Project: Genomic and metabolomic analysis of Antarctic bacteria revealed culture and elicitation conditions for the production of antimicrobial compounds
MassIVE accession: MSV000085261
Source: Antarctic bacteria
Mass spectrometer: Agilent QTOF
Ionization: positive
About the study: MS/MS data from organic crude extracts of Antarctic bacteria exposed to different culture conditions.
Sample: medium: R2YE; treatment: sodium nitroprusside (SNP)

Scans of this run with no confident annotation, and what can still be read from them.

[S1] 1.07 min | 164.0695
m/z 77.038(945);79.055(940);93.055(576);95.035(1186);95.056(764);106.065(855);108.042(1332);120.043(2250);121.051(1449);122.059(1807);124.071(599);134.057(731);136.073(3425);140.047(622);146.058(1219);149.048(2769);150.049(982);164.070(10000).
Ion C9H10NO2+, likely [M+H]+ of C9H9NO2; structure open. This scan alone may not settle the call. (p = 0.74).
Peak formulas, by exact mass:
77.038 = C6H5+ loss of C3H5NO2
79.055 = C6H7+ loss of C3H3NO2
106.065 = C7H8N+ loss of C2H2O2
120.043 = C7H6NO+ loss of C2H4O
122.059 = C7H8NO+ loss of C2H2O
146.058 = C9H8NO+ loss of H2O
164.070 = C9H10NO2+ precursor

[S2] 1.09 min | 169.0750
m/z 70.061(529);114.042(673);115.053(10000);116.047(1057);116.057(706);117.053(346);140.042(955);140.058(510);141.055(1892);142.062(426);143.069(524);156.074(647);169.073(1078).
Tentatively Norharman, c1ccc2c(c1)[nH]c1cnccc12 (C11H8N2, [M+H]+). Class: Indoles and derivatives. This scan alone may not settle the call. (p = 0.55).
Peak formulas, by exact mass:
115.053 = C9H7+ loss of C2H2N2
Structure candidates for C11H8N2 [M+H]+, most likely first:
Norharman, c1ccc2c(c1)[nH]c1cnccc12 0.55
5-Carboline, c1ccc2c(c1)[nH]c1ccncc12 0.04
something else 0.41

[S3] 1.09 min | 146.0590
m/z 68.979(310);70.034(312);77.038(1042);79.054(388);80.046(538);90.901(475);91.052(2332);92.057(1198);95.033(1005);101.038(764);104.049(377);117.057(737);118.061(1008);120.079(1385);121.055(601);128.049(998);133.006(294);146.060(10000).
Composition C9H8NO+; not identified further.

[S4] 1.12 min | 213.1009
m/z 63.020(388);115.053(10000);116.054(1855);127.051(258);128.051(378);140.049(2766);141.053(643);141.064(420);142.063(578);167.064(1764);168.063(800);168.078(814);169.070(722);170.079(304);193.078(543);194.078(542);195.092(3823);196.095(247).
Ion C13H13N2O+, likely [M+H]+ of C13H12N2O; structure open. This scan alone may not settle the call. (p = 0.93).
Peak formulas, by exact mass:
115.053 = C9H7+ loss of C4H6N2O
140.049 = C10H6N+ loss of C3H7NO
142.063 = C10H8N+ loss of C3H5NO
195.092 = C13H11N2+ loss of H2O
Structure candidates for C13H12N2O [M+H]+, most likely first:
Cordysinin C, CC(O)c1nccc2c1[nH]c1ccccc12 0.13
2-(1H-perimidin-2-yl)ethanol, OCCC1=Nc2cccc3cccc(c23)N1 0.04
2-(9H-beta-Carbolin-1-yl)ethanol, OCCc1nccc2c1[nH]c1ccccc12 0.04
something else 0.79

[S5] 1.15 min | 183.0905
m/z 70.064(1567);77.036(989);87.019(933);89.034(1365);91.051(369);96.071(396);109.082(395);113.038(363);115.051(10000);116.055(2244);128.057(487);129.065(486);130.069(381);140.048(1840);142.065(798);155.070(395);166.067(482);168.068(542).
Composition C12H11N2+; not identified further. This scan alone may not settle the call. Much of the strong signal is not assigned to this ion.

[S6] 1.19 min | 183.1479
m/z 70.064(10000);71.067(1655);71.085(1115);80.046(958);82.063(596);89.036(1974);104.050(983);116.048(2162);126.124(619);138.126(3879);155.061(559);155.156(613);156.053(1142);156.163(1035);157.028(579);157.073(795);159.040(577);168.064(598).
Best ion formula, uncertain: C10H19N2O+. (p = 0.59).
Peak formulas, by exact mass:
70.064 = C4H8N+
71.085 = C5H11+
138.126 = C9H16N+ loss of CH3NO

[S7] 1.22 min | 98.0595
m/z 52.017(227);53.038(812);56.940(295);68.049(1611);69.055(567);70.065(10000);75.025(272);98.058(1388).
Ion C5H8NO+, likely [M+H]+ of C5H7NO; structure open. (p = 0.88).
Peak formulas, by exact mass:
53.038 = C4H5+ loss of CH3NO
68.049 = C4H6N+ loss of CH2O
70.065 = C4H8N+ loss of CO
98.058 = C5H8NO+ precursor
Structure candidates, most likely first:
3,4-dihydro-2H-pyrrole-5-carbaldehyde, O=CC1=NCCC1 as [M+H]+ 0.12
Proline, O=C(O)C1CCCN1 as [M+H-H2O]+ 0.06
5-methyl-6H-1,3-oxazine, CC1=CN=COC1 as [M+H]+ 0.03
something else 0.79

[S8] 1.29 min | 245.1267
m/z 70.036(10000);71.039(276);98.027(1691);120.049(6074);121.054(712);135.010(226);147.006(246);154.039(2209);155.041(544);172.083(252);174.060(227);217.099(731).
Best ion formula, uncertain: C14H17N2O2+. This scan alone may not settle the call. Much of the strong signal is not assigned to this ion.

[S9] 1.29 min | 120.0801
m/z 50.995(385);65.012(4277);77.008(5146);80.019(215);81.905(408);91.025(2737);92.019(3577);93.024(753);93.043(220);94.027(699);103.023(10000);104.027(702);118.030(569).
Best ion formula, uncertain: C8H10N+. This scan alone may not settle the call. Much of the strong signal is not assigned to this ion.

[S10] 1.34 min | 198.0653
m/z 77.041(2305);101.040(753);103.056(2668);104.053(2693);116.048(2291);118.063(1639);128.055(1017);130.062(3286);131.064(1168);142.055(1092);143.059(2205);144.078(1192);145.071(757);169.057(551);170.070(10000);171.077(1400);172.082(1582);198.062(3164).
Composition C11H8N3O+; not identified further. May be an in-source fragment. Much of the strong signal is not assigned to this ion.

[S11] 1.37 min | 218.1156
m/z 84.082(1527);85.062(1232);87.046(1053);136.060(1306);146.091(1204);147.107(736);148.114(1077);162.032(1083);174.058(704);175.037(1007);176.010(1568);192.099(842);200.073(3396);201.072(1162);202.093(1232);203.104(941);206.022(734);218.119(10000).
Fragments with one fitting formula: 84.082 C5H10N+. No confident formula. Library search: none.

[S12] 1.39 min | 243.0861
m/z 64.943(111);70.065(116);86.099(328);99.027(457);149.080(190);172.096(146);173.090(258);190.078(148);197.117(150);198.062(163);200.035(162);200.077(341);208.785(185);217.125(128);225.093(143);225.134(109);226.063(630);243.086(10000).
Composition C12H11N4O2+; not identified further. This scan alone may not settle the call.

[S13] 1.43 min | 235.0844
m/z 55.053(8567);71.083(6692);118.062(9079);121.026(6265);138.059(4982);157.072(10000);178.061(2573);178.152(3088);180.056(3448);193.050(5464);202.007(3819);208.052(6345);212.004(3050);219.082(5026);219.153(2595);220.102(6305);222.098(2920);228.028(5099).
Composition C15H11N2O+; not identified further. This scan alone may not settle the call.

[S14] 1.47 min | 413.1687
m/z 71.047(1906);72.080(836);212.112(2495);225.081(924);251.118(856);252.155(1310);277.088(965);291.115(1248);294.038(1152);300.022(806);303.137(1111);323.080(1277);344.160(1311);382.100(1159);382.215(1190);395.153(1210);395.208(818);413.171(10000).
Neutral losses: C6H10O5 to 251.118. Fragments with one fitting formula: 72.080 C4H10N+. No confident formula. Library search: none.

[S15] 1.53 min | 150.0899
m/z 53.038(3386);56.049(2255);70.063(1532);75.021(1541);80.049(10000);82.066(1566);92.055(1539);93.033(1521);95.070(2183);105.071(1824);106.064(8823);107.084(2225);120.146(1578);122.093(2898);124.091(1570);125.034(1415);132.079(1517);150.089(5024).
Neutral losses: H2O to 132.079, HNCO to 107.084. Formula candidates: C9H12NO+, score 0.87. Under C9H12NO+: fragments: 132.079 C9H10N+, 107.084 C8H11+, 106.064 C7H8N+, 105.071 C8H9+, 93.033 C6H5O+, 82.066 C5H8N+, 80.049 C5H6N+, 56.049 C3H6N+, 53.038 C4H5+. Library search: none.

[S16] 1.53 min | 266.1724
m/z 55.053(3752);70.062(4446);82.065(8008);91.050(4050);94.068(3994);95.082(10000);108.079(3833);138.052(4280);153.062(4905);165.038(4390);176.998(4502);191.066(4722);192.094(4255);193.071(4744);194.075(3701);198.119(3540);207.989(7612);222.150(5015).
Best ion formula, uncertain: C15H24NO3+. This scan alone may not settle the call. Much of the strong signal is not assigned to this ion.

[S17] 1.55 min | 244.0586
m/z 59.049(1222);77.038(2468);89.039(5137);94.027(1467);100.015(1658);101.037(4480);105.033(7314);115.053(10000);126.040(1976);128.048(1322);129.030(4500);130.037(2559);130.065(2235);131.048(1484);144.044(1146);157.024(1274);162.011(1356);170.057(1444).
Ion C13H10NO4+, likely [M+H]+ of C13H9NO4; structure open. This scan alone may not settle the call. (p = 0.73).
Peak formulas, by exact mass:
77.038 = C6H5+
89.039 = C7H5+
94.027 = C5H4NO+
101.037 = C8H5+
105.033 = C7H5O+
115.053 = C9H7+
128.048 = C9H6N+
130.065 = C9H8N+
131.048 = C9H7O+
144.044 = C9H6NO+

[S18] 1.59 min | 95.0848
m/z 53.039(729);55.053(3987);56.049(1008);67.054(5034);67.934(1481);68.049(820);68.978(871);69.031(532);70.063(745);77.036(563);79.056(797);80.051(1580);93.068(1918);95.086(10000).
Best ion formula, uncertain: C7H11+. This scan alone may not settle the call.

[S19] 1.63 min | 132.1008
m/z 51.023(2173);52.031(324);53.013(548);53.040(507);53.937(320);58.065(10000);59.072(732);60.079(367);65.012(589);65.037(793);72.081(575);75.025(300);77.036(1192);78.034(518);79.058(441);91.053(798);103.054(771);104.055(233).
Ion C6H14NO2+, likely [M+H]+ of C6H13NO2; structure open. (p = 0.85).
Peak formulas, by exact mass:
51.023 = C4H3+ loss of C2H11NO2
58.065 = C3H8N+ loss of C3H6O2
65.037 = C5H5+ loss of CH9NO2
72.081 = C4H10N+ loss of C2H4O2
Structure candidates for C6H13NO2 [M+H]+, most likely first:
Alanine betaine, CC(C(=O)[O-])[N+](C)(C)C 0.10
something else 0.90

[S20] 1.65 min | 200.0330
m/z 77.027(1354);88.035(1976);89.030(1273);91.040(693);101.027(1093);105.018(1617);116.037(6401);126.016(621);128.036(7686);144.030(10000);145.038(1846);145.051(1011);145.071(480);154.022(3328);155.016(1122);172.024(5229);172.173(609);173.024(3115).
Best ion formula, uncertain: C9H7NNaO3+. This scan alone may not settle the call. Much of the strong signal is not assigned to this ion.

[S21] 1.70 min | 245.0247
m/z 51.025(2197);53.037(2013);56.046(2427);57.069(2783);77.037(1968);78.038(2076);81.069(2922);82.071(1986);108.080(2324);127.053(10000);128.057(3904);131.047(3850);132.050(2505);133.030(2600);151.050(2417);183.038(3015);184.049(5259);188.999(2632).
No confident formula. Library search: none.

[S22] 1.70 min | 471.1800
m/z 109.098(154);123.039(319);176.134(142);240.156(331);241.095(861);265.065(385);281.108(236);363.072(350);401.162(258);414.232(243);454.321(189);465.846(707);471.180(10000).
Composition C20H32NaO11+; not identified further. This scan alone may not settle the call.

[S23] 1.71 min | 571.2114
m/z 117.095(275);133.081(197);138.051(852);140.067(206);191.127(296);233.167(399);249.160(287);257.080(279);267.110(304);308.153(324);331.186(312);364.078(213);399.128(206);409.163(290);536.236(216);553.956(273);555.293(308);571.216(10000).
Neutral losses: C6H10O5 to 409.163. No confident formula. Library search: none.

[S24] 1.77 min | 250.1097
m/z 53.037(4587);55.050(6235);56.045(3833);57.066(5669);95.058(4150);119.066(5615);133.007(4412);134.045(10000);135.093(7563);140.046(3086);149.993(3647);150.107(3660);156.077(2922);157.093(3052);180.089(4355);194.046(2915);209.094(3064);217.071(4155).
Best ion formula, uncertain: C11H16N5S+. This scan alone may not settle the call. Much of the strong signal is not assigned to this ion.

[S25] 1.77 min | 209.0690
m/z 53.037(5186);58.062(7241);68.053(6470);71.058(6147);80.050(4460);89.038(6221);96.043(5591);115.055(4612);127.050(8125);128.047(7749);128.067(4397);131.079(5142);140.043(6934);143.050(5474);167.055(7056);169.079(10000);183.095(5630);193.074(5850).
Best ion formula, uncertain: C13H9N2O+. This scan alone may not settle the call. Much of the strong signal is not assigned to this ion.
